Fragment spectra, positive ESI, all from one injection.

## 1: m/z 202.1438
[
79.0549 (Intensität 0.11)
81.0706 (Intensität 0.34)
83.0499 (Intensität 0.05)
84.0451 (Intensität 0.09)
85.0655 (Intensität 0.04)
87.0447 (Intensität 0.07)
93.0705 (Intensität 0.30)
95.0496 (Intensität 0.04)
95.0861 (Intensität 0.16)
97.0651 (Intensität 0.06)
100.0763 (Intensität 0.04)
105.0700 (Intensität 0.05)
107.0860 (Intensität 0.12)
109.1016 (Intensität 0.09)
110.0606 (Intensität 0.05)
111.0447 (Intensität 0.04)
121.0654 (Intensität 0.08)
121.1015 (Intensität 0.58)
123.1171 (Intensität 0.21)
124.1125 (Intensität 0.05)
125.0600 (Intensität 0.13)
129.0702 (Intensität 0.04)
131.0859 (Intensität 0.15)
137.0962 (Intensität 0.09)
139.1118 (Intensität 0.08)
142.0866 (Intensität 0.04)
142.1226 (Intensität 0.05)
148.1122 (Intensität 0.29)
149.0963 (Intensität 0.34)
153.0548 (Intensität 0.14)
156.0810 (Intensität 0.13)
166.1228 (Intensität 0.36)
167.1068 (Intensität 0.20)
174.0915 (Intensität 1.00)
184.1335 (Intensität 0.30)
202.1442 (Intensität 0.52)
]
Likely formula C10H19NO3 ([M+H]+, ion C10H20NO3+). Retention time: 3.2 min.
Peak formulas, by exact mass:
  79.0549 = C6H7+ (C4H13NO3 lost)
  81.0706 = C6H9+ (C4H11NO3 lost)
  83.0499 = C5H7O+ (C5H13NO2 lost)
  84.0451 = C4H6NO+ (C6H14O2 lost)
  85.0655 = C5H9O+ (C5H11NO2 lost)
  87.0447 = C4H7O2+ (C6H13NO lost)
  93.0705 = C7H9+ (C3H11NO3 lost)
  95.0861 = C7H11+ (C3H9NO3 lost)
  97.0651 = C6H9O+ (C4H11NO2 lost)
  105.0700 = C8H9+ (C2H11NO3 lost)
  107.0860 = C8H11+ (C2H9NO3 lost)
  109.1016 = C8H13+ (C2H7NO3 lost)
  110.0606 = C6H8NO+ (C4H12O2 lost)
  111.0447 = C6H7O2+ (C4H13NO lost)
  121.0654 = C8H9O+ (C2H11NO2 lost)
  123.1171 = C9H15+ (CH5NO3 lost)
  124.1125 = C8H14N+ (C2H6O3 lost)
  125.0600 = C7H9O2+ (C3H11NO lost)
  131.0859 = C10H11+ (H9NO3 lost)
  137.0962 = C9H13O+ (CH7NO2 lost)
  139.1118 = C9H15O+ (CH5NO2 lost)
  142.0866 = C7H12NO2+ (C3H8O lost)
  142.1226 = C8H16NO+ (C2H4O2 lost)
  148.1122 = C10H14N+ (3 H2O lost)
  149.0963 = C10H13O+ (2 H2O + NH3 lost)
  166.1228 = C10H16NO+ (2 H2O lost)
  167.1068 = C10H15O2+ (H2O + NH3 lost)
  184.1335 = C10H18NO2+ (H2O lost)
  202.1442 = C10H20NO3+ precursor

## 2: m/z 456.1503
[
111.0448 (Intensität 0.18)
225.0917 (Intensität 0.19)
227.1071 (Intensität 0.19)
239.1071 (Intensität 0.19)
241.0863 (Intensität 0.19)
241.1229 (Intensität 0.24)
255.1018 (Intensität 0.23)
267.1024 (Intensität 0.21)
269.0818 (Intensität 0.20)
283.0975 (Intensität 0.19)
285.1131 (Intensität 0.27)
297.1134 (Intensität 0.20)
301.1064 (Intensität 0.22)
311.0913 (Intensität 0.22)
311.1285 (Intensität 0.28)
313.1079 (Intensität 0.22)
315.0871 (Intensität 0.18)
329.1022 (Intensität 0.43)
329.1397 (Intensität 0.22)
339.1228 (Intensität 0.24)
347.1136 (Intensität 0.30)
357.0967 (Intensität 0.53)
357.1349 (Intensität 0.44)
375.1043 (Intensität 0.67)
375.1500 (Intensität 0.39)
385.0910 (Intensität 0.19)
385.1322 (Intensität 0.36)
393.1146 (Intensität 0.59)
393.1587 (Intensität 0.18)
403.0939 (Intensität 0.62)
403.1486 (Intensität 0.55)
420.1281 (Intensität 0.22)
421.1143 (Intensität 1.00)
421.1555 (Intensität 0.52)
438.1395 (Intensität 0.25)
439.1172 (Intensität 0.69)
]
Best ion formula, uncertain: C20H26NO11+. Retention time: 3.2 min.
Peak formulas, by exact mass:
  111.0448 = C6H7O2+
  225.0917 = C15H13O2+
  227.1071 = C15H15O2+
  239.1071 = C16H15O2+
  241.0863 = C15H13O3+
  241.1229 = C16H17O2+
  255.1018 = C16H15O3+
  267.1024 = C17H15O3+ (C3H11NO8 lost)
  283.0975 = C17H15O4+ (C3H11NO7 lost)
  285.1131 = C17H17O4+ (C3H9NO7 lost)
  297.1134 = C18H17O4+ (C2H9NO7 lost)
  311.1285 = C19H19O4+ (CH7NO7 lost)
  313.1079 = C18H17O5+ (C2H9NO6 lost)
  315.0871 = C17H15O6+ (C3H11NO5 lost)
  329.1022 = C18H17O6+ (C2H9NO5 lost)
  329.1397 = C19H21O5+ (CH5NO6 lost)
  347.1136 = C18H19O7+ (C2H7NO4 lost)
  403.1486 = C17H25NO10+•
  421.1143 = C20H21O10+ (H2O + NH3 lost)

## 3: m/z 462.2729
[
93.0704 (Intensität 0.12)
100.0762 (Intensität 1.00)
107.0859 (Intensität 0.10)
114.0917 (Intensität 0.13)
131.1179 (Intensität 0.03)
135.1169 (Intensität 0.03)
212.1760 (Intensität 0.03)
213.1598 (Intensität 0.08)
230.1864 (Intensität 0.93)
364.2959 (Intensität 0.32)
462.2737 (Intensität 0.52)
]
Low-mass fragments fit 114.0917 C6H12NO+, 107.0859 C8H11+, 100.0762 C5H10NO+, 93.0704 C7H9+. Retention time: 3.6 min.

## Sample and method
Source given for the study: environmental samples
MS platform: Q Exactive
Preparation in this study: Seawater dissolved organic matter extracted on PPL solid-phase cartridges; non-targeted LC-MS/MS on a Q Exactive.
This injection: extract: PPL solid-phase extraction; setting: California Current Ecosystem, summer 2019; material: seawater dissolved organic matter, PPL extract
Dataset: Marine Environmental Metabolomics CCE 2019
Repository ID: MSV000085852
